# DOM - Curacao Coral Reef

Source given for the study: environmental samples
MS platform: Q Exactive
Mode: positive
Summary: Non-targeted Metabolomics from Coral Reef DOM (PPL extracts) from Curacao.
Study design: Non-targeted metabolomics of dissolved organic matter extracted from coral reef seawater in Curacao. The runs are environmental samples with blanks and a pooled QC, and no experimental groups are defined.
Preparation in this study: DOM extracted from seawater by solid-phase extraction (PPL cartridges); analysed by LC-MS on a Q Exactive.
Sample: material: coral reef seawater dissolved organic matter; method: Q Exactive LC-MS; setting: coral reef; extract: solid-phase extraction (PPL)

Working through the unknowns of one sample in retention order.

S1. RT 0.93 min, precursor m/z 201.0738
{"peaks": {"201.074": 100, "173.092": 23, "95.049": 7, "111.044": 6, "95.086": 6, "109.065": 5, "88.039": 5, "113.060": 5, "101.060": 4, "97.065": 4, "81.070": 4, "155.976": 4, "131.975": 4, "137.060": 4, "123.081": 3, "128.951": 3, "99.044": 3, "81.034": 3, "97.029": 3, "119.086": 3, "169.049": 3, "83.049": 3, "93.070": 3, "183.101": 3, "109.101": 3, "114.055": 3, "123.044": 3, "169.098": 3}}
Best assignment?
Best ion formula, uncertain: C7H14NaO5+.

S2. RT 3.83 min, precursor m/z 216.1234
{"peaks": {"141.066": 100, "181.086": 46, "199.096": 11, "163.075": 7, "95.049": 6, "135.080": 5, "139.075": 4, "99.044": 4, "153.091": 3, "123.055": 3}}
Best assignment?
C10H18NO4+; most likely C10H14O4 as [M+NH4]+. No structure assigned. Much of the strong signal is not assigned to this ion.

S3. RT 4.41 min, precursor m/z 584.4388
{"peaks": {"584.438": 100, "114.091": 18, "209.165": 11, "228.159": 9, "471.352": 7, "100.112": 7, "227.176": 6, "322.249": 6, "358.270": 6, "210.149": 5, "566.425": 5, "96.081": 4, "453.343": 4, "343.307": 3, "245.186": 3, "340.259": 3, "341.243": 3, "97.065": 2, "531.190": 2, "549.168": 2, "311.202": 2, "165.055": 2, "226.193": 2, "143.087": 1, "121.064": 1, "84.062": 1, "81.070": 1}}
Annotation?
Likely NCCCCCC(=O)NCCCCCC(=O)NCCCCCC(=O)NCCCCCC(=O)NCCCCCC(=O)O (C30H57N5O6, [M+H]+). Class: Fatty Acyls.
Fragment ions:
81.070 C6H9+
96.081 C6H10N+
97.065 C6H9O+
100.112 C6H14N+
114.091 C6H12NO+ from *C(=O)CCCCCN
121.064 C8H9O+
143.087 C11H11+
165.055 C9H9O3+
209.165 C12H21N2O+
210.149 C12H20NO2+
227.176 C12H23N2O2+ from *C(=O)CCCCCNC(=O)CCCCCN
228.159 C12H22NO3+ from *CCCCCC(=O)NCCCCCC(=O)O
245.186 C12H25N2O3+ from *NCCCCCC(=O)NCCCCCC(=O)O
322.249 C18H32N3O2+
340.259 C18H34N3O3+ from *C(=O)CCCCCNC(=O)CCCCCNC(=O)CCCCCN
341.243 C18H33N2O4+ from *CCCCCC(=O)NCCCCCC(=O)NCCCCCC(=O)O
343.307 C18H39N4O2+
358.270 C18H36N3O4+ from *NCCCCCC(=O)NCCCCCC(=O)NCCCCCC(=O)O
453.343 C24H45N4O4+ from *C(=O)CCCCCNC(=O)CCCCCNC(=O)CCCCCNC(=O)CCCCCN
584.438 C30H58N5O6+ (precursor)
Candidates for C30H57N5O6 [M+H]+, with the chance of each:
NCCCCCC(=O)NCCCCCC(=O)NCCCCCC(=O)NCCCCCC(=O)NCCCCCC(=O)O (77%)
not listed (23%)

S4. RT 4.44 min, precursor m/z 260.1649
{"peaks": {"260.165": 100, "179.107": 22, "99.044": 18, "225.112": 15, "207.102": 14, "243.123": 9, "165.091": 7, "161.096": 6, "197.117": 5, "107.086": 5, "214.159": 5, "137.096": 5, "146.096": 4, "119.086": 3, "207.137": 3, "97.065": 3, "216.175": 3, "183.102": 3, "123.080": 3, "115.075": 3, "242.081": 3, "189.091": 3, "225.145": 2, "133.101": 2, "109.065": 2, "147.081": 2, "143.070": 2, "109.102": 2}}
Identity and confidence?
Best ion formula, uncertain: C16H22NO2+.
Fragment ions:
97.065 C6H9O+
99.044 C5H7O2+
107.086 C8H11+
109.065 C7H9O+
109.102 C8H13+
115.075 C6H11O2+
119.086 C9H11+
123.080 C8H11O+
133.101 C10H13+
137.096 C9H13O+
146.096 C10H12N+
147.081 C10H11O+
161.096 C11H13O+ loss of C5H9NO
165.091 C10H13O2+ loss of C6H9N
179.107 C11H15O2+ loss of C5H7N
189.091 C12H13O2+ loss of C4H9N
214.159 C15H20N+ loss of CH2O2
216.175 C15H22N+ loss of CO2
260.165 C16H22NO2+ (precursor)

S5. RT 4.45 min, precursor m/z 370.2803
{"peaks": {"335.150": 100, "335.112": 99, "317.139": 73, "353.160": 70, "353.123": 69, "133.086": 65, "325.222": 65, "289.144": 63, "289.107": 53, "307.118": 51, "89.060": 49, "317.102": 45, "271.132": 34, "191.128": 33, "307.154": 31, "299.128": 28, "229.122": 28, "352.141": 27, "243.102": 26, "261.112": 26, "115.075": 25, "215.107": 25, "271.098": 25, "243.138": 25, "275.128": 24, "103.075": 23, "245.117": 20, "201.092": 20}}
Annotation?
The ion is C17H40NO7+. A better scan would help confirm this. Much of the strong signal is not assigned to this ion.

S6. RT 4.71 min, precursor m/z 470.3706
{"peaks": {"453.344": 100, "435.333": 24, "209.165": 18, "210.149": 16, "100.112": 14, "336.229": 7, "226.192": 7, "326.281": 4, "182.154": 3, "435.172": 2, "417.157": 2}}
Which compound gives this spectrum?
[M+NH4]+ of C24H44N4O4; best candidate, uncertain: O=C1CCCCC(=O)NCCCCCCNC(=O)CCCCC(=O)NCCCCCCN1. Class: Lactams.
Fragment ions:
100.112 C6H14N+
209.165 C12H21N2O+
210.149 C12H20NO2+
226.192 C12H24N3O+
326.281 C18H36N3O2+
435.333 C24H43N4O3+ loss of H2O + NH3
453.344 C24H45N4O4+ loss of NH3
Candidates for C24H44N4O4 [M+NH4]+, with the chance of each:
O=C1CCCCC(=O)NCCCCCCNC(=O)CCCCC(=O)NCCCCCCN1 (68%)
not listed (32%)

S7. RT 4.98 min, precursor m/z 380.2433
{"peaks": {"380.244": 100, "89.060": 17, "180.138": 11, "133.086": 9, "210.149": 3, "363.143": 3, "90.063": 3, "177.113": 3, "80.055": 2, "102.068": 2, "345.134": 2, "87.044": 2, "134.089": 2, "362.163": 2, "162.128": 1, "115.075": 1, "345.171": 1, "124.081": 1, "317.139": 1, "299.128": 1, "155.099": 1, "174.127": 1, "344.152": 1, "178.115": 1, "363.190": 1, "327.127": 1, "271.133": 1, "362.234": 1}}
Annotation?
Best ion formula, uncertain: C21H34NO5+.
Fragment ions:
87.044 C4H7O2+
115.075 C6H11O2+
162.128 C11H16N+
174.127 C12H16N+
180.138 C11H18NO+
210.149 C12H20NO2+
380.244 C21H34NO5+ (precursor)

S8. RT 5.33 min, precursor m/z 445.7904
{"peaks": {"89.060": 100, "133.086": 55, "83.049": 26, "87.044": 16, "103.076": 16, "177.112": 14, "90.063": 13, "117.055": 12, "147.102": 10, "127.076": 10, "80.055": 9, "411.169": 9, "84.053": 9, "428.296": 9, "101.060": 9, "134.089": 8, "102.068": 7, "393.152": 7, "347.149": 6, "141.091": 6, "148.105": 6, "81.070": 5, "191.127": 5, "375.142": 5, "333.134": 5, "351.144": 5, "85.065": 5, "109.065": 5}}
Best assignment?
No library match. Formula: undetermined. Small ions: 147.102 C7H15O3+, 141.091 C8H13O2+, 133.086 C6H13O3+, 127.076 C7H11O2+, 117.055 C5H9O3+, 103.076 C5H11O2+, 101.060 C5H9O2+, 89.060 C4H9O2+, 87.044 C4H7O2+, 83.049 C5H7O+, 81.070 C6H9+.

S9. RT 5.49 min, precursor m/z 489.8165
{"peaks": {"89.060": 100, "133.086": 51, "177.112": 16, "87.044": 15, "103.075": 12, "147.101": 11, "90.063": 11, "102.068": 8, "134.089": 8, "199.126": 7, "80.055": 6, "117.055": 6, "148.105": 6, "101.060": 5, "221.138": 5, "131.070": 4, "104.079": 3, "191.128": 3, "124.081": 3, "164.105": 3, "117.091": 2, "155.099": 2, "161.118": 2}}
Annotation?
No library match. Formula: undetermined. Small ions: 147.101 C7H15O3+, 133.086 C6H13O3+, 117.055 C5H9O3+, 103.075 C5H11O2+, 89.060 C4H9O2+, 87.044 C4H7O2+.

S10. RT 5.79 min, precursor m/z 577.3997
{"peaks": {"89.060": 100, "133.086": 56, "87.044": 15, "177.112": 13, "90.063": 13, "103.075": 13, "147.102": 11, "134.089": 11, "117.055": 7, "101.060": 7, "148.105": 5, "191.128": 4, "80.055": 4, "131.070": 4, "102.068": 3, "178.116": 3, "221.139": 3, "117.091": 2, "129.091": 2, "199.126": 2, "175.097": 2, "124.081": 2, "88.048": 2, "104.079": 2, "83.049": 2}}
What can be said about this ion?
C26H58NO12+; most likely C26H54O12 as [M+NH4]+. No structure assigned. What was isolated is the M+1 isotope of that ion.

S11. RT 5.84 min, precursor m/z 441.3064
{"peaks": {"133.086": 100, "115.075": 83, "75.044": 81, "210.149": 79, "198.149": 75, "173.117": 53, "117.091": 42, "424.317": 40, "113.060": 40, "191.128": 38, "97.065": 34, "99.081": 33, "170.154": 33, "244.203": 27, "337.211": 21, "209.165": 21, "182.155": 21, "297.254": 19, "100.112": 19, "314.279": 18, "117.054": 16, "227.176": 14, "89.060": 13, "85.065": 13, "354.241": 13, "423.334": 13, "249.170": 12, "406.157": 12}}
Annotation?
C21H45O9+; most likely C21H44O9 as [M+H]+. No structure assigned. A better scan would help confirm this.
Fragment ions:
75.044 C3H7O2+
85.065 C5H9O+
89.060 C4H9O2+
97.065 C6H9O+
99.081 C6H11O+
113.060 C6H9O2+
115.075 C6H11O2+
117.054 C5H9O3+
117.091 C6H13O2+
133.086 C6H13O3+
173.117 C9H17O3+
191.128 C9H19O4+
249.170 C12H25O5+
354.241 C20H34O5+•

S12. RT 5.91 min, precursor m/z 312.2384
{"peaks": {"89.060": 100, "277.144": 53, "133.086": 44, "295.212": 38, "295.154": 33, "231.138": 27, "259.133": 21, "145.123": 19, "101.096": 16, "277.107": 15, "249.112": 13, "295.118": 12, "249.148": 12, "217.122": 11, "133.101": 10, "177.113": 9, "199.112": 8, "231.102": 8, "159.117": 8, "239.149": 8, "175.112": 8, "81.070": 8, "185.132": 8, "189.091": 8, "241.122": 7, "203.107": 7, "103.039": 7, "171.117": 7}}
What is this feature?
[M+NH4]+ of C14H30O6; best candidate, uncertain: 2-[2-[2-[2-(2-butoxyethoxy)ethoxy]ethoxy]ethoxy]ethanol, CCCCOCCOCCOCCOCCOCCO. Class: Organooxygen compounds.
Fragment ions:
81.070 C6H9+
89.060 C4H9O2+
101.096 C6H13O+
103.039 C4H7O3+
133.086 C6H13O3+
133.101 C10H13+
145.123 C8H17O2+
159.117 C12H15+
171.117 C13H15+
239.149 C10H23O6+ loss of C4H11N
295.212 C14H31O6+ loss of NH3
Candidates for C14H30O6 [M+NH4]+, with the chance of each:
2-[2-[2-[2-(2-butoxyethoxy)ethoxy]ethoxy]ethoxy]ethanol, CCCCOCCOCCOCCOCCOCCO (60%)
not listed (40%)

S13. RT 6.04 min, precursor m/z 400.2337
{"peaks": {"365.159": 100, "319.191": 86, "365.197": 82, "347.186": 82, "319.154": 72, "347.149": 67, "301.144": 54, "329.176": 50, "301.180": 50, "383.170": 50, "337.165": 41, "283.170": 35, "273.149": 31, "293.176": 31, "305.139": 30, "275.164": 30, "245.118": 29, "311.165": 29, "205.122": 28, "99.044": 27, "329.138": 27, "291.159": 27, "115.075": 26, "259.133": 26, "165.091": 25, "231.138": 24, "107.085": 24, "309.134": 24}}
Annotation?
C20H34NO7+; most likely C20H30O7 as [M+NH4]+. No structure assigned.
Fragment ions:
99.044 C5H7O2+
107.085 C8H11+
115.075 C6H11O2+
165.091 C10H13O2+
205.122 C13H17O2+
273.149 C17H21O3+
275.164 C17H23O3+
283.170 C19H23O2+
291.159 C17H23O4+
293.176 C17H25O4+
301.144 C18H21O4+ loss of C2H13NO3
301.180 C19H25O3+ loss of CH9NO4
305.139 C17H21O5+ loss of C3H13NO2
311.165 C20H23O3+ loss of H11NO4
319.154 C18H23O5+ loss of C2H11NO2
319.191 C19H27O4+ loss of CH7NO3
329.176 C20H25O4+ loss of H9NO3
337.165 C18H25O6+ loss of C2H9NO
347.186 C20H27O5+ loss of 2 H2O + NH3
365.197 C20H29O6+ loss of H2O + NH3

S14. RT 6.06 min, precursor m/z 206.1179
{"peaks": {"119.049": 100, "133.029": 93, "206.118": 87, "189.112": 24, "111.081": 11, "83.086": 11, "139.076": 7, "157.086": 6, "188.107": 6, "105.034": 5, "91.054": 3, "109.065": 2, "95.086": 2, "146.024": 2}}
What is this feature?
Best ion formula, uncertain: C12H16NO2+. This spectrum alone may not be enough to confirm it.
Fragment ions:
83.086 C6H11+
105.034 C7H5O+
111.081 C7H11O+ loss of C5H5NO
119.049 C8H7O+ loss of C4H9NO
133.029 C8H5O2+ loss of C4H11N
139.076 C8H11O2+ loss of C4H5N
188.107 C12H14NO+ loss of H2O
206.118 C12H16NO2+ (precursor)

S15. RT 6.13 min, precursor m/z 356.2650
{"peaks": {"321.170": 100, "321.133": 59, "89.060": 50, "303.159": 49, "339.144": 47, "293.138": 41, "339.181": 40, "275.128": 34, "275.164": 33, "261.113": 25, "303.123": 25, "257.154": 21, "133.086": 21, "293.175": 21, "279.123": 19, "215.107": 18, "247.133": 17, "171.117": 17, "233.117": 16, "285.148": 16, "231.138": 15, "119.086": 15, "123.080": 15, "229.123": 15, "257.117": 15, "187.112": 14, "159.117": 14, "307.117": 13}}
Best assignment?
C16H38NO7+; most likely C16H34O7 as [M+NH4]+. No structure assigned. Much of the strong signal is not assigned to this ion.
